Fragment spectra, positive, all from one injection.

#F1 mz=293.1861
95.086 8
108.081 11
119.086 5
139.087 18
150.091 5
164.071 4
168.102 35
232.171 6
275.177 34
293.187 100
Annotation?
Tentative composition C16H25N2O3+. Estimated probability 0.81. Retention 3.3 min.
Peaks: 293.187 precursor; 168.102 C9H14NO2+; 164.071 C9H10NO2+; 150.091 C9H12NO+; 139.087 C7H11N2O+; 119.086 C9H11+; 108.081 C7H10N+; 95.086 C7H11+

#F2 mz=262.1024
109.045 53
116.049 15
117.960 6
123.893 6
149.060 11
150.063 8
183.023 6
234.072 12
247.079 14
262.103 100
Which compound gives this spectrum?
Neutral losses: C2H4 to 234.072. By mass alone: 116.049 C8H6N+. Retention 3.4 min.

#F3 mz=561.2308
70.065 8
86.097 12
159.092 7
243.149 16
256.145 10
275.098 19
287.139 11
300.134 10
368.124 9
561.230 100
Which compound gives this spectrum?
By mass alone: 159.092 C10H11N2+, 86.097 C5H12N+, 70.065 C4H8N+. Retention 3.2 min.

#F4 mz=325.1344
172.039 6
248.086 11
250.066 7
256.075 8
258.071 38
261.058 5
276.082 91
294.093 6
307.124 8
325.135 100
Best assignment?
[M+H]+ of C19H17FN2O2; best candidate, uncertain: CNCCCC1(c2ccc(F)cc2)OC(=O)c2cc(C#N)ccc21. Likely class: Benzene and substituted derivatives. Estimated probability 0.54. Retention 3.3 min.
Ranked candidates for C19H17FN2O2 [M+H]+: CNCCCC1(c2ccc(F)cc2)OC(=O)c2cc(C#N)ccc21 (54%); none of these (46%)
Peaks: 325.135 precursor; 307.124 C19H16FN2O+; 294.093 C18H13FNO2+; 276.082 C18H11FNO+; 258.071 C18H9FN+; 250.066 C16H9FNO+; 172.039 C10H6NO2+

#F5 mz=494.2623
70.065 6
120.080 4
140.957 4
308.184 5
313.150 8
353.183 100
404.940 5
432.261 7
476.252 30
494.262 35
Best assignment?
Tentative composition C26H37N3NaO5+. Another ion of the same compound would help confirm this. Estimated probability 0.72. Retention 3.3 min.
Peaks: 494.262 precursor; 476.252 C26H35N3NaO4+; 432.261 C25H35N3NaO2+; 353.183 C19H26N2NaO3+; 308.184 C15H27NNaO4+; 120.080 C8H10N+; 70.065 C4H8N+

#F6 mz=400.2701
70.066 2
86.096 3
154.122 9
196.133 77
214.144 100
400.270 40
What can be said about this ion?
Candidate ion formulas, none certain: C21H38NO6+, score 0.81. The first would be C21H37NO6 as [M+H]+. Assuming C21H38NO6+: fragments: 214.144 C11H20NO3+, 196.133 C11H18NO2+, 154.122 C9H16NO+. Retention 3.2 min.

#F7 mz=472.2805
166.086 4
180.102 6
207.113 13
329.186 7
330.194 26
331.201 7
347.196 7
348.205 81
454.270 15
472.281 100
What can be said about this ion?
Tentative composition C26H38N3O5+. Another ion of the same compound would help confirm this. Estimated probability 0.56. Retention 3.3 min.
Peaks: 472.281 precursor; 454.270 C26H36N3O4+; 348.205 C19H28N2O4+•; 347.196 C19H27N2O4+; 331.201 C19H27N2O3+; 330.194 C19H26N2O3+•; 329.186 C19H25N2O3+; 207.113 C11H15N2O2+; 180.102 C10H14NO2+; 166.086 C9H12NO2+

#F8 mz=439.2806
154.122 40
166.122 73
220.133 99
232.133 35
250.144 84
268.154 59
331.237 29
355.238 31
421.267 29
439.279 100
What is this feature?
Candidate ion formulas, none certain: C23H39N2O6+, score 0.64. The first would be C23H38N2O6 as [M+H]+. Assuming C23H39N2O6+: fragment formulas: 355.238 C22H31N2O2+, 268.154 C14H22NO4+, 250.144 C14H20NO3+, 232.133 C14H18NO2+, 220.133 C13H18NO2+, 166.122 C10H16NO+, 154.122 C9H16NO+. Retention 3.3 min.

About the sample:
Organism: Homo sapiens
MS platform: Q Exactive
Study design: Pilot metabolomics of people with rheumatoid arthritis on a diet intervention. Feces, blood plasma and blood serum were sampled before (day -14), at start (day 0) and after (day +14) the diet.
This injection: material: feces; clinical group: rheumatoid arthritis; time: 14 days after diet start; treatment: Rox diet
Study: Pilot Data - Human Rheumatoid arthritis
Accession: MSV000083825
